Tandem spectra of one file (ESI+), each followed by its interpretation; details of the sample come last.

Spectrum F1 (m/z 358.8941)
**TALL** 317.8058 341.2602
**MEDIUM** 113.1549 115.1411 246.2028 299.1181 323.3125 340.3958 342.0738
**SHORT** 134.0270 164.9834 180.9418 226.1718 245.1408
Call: Reads as inorganic or metal-containing ion. A better scan would help confirm this. Confidence 0.78. Elutes at 0.8 min.

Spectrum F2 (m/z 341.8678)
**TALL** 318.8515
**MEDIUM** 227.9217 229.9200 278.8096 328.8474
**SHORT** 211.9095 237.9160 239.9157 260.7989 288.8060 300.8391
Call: Reads as inorganic or metal-containing ion. Confidence 0.80. Elutes at 0.8 min.

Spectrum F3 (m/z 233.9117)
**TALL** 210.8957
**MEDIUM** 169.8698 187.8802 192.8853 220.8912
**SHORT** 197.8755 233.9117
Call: Reads as inorganic or metal-containing ion. Confidence 0.80. Elutes at 0.9 min.

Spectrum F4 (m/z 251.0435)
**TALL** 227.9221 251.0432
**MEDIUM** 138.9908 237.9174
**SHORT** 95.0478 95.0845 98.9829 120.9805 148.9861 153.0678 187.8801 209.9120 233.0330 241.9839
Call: Reads as inorganic or metal-containing ion. Confidence 0.80. Elutes at 1.0 min.

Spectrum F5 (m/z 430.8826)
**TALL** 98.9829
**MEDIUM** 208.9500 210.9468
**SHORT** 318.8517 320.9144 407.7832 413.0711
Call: Reads as inorganic or metal-containing ion. Confidence 0.80. Elutes at 1.1 min.

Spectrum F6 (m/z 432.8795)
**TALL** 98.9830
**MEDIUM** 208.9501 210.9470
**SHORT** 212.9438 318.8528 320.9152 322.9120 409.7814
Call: Reads as inorganic or metal-containing ion. Confidence 0.80. Elutes at 1.1 min.

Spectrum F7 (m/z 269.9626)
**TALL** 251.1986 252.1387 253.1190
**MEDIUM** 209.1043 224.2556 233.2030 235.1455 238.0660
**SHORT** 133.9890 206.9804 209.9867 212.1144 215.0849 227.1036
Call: Reads as inorganic or metal-containing ion. A better scan would help confirm this. Confidence 0.78. Elutes at 1.3 min.

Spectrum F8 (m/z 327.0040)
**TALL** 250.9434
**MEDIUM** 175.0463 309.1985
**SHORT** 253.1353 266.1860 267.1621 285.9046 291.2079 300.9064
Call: Reads as inorganic or metal-containing ion. A better scan would help confirm this. Confidence 0.78. Elutes at 1.3 min.

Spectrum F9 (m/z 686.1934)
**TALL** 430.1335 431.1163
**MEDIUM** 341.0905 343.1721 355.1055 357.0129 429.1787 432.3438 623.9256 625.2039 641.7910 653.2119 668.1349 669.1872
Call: Ion formula probably C29H36NO18+. Confidence 0.59. Elutes at 1.3 min.
Assigned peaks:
  341.0905 C18H15NO6+•
  355.1055 C19H17NO6+•
  357.0129 C6H13O17+
  429.1787 C23H27NO7+•
  430.1335 C18H24NO11+
  431.1163 C18H23O12+
  669.1872 C29H35NO17+•

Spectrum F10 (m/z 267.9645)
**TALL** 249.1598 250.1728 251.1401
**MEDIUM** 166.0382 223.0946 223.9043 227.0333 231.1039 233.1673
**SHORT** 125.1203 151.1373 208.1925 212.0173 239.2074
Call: Reads as inorganic or metal-containing ion. A better scan would help confirm this. Confidence 0.78. Elutes at 1.4 min.

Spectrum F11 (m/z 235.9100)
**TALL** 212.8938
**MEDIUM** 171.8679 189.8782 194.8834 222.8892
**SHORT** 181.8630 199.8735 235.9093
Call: Reads as inorganic or metal-containing ion. Confidence 0.80. Elutes at 1.5 min.

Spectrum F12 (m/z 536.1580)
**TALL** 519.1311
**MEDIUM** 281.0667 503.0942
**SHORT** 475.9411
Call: Reads as siloxane background ion. A better scan would help confirm this. Confidence 0.93. Elutes at 1.5 min.

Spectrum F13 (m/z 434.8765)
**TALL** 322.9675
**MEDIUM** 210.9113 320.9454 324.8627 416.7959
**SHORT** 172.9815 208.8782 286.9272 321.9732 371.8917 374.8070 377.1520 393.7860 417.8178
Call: Reads as inorganic or metal-containing ion. Confidence 0.65. Elutes at 1.6 min.

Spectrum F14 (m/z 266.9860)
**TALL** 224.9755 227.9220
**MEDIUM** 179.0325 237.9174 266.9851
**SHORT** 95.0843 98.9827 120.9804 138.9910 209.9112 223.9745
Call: Reads as inorganic or metal-containing ion. Confidence 0.80. Elutes at 1.6 min.

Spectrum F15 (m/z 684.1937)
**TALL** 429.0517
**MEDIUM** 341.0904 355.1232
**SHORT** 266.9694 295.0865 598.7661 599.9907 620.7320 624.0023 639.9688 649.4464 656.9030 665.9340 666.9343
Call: Reads as siloxane background ion. A better scan would help confirm this. Confidence 0.93. Elutes at 1.7 min.

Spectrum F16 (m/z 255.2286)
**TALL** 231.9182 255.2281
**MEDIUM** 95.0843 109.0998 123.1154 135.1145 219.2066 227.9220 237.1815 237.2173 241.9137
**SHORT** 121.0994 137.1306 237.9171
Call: Losses from the precursor: H2O to 237.2173, 2 H2O to 219.2066. No formula scored well. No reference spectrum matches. Elutes at 1.8 min.

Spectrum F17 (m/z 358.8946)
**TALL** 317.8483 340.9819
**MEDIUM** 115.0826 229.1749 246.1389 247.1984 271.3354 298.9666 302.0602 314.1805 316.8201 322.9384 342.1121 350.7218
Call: Reads as inorganic or metal-containing ion. A better scan would help confirm this. Confidence 0.78. Elutes at 1.9 min.

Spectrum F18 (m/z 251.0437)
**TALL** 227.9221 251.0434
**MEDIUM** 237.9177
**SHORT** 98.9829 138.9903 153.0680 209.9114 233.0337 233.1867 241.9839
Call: Reads as inorganic or metal-containing ion. Confidence 0.80. Elutes at 2.0 min.

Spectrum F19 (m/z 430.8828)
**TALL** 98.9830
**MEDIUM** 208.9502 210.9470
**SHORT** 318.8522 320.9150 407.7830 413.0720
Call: Reads as inorganic or metal-containing ion. Confidence 0.80. Elutes at 2.1 min.

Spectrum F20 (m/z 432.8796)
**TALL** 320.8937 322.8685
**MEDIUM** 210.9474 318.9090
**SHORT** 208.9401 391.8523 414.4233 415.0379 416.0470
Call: Reads as inorganic or metal-containing ion. A better scan would help confirm this. Confidence 0.78. Elutes at 2.2 min.

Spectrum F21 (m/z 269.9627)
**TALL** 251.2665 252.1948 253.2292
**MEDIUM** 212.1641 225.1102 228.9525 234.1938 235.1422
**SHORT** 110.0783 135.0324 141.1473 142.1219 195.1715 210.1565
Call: Reads as inorganic or metal-containing ion. A better scan would help confirm this. Confidence 0.78. Elutes at 2.3 min.

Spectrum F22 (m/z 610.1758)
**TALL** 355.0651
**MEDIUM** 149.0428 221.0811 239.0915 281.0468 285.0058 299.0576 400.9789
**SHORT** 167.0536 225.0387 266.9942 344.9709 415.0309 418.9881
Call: Ion formula probably C27H32NO15+. A better scan would help confirm this. Confidence 0.75. Elutes at 2.6 min.
Assigned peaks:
  221.0811 C12H13O4+
  239.0915 C12H15O5+
  355.0651 C15H15O10+

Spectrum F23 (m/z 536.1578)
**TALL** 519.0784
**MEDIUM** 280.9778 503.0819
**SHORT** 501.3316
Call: Reads as siloxane background ion. A better scan would help confirm this. Confidence 0.93. Elutes at 2.6 min.

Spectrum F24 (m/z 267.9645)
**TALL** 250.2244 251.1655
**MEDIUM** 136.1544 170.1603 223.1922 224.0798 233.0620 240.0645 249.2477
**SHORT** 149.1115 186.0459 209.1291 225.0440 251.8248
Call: Reads as inorganic or metal-containing ion. A better scan would help confirm this. Confidence 0.78. Elutes at 2.6 min.

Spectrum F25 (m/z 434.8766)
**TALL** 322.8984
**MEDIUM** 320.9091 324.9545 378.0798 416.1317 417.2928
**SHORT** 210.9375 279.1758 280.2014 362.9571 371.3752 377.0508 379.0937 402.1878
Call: Reads as inorganic or metal-containing ion. A better scan would help confirm this. Confidence 0.76. Elutes at 2.6 min.

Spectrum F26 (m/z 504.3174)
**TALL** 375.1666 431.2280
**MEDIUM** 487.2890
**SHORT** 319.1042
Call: Losses from the precursor: NH3 to 487.2890. Formula candidates: C26H50NO4S2+ (96% of fragment height). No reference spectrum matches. Elutes at 2.7 min.

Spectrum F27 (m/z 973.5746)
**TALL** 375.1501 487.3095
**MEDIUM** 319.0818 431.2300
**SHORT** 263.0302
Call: Ion formula probably C54H82N2NaO12+. A better scan would help confirm this. Confidence 0.69. Elutes at 2.7 min.
Assigned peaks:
  319.0818 C16H15O7+

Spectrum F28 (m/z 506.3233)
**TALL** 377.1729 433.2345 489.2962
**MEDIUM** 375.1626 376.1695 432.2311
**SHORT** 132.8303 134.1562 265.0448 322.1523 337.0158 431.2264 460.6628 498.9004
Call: Losses from the precursor: NH3 to 489.2962. Formula candidates: C25H49NO7P+ (50% of fragment height). If C25H49NO7P+: fragment formulas: 489.2962 C25H46O7P+, 433.2345 C21H38O7P+, 377.1729 C17H30O7P+. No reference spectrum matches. Elutes at 2.7 min.

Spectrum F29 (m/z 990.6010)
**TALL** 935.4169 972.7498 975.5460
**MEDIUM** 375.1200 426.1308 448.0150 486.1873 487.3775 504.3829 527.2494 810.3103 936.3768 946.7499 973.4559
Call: Ion formula probably C54H85N3NaO12+. This ion alone may not settle the call. Some main peaks are unassigned, so the spectrum may be mixed. Elutes at 2.9 min.

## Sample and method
Organism or sample type: Homo sapiens
Mass spectrometer: LTQ Orbitrap Velos
Preparation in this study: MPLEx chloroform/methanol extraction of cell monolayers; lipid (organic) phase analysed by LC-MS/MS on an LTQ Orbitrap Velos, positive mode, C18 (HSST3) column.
Strain: Calu-3
Time: 48 h
Material: cultured lung cells, lipid extract
Method: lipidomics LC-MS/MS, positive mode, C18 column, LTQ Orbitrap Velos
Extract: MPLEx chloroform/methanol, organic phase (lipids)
Treatment: pandemic H1N1 influenza virus (Cal04)
Data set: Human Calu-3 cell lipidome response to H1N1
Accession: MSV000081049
